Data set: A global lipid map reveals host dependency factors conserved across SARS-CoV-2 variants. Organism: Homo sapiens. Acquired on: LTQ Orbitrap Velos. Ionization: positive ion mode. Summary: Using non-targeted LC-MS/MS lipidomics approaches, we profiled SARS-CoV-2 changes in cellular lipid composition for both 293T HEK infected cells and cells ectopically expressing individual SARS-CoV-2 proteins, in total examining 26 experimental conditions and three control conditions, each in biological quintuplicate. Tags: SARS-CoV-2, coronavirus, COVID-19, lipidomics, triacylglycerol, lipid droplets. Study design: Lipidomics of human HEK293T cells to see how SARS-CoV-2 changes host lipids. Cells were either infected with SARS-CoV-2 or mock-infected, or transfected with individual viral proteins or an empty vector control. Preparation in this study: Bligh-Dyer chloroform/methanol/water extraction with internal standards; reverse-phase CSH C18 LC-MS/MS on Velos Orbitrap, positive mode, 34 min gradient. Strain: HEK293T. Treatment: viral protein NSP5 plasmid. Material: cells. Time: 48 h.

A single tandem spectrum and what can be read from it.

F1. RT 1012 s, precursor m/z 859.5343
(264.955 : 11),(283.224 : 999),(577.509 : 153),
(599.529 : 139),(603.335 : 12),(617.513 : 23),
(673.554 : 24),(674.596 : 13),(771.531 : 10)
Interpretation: Tentative composition C43H81NaO13P+. A better scan would help confirm this.
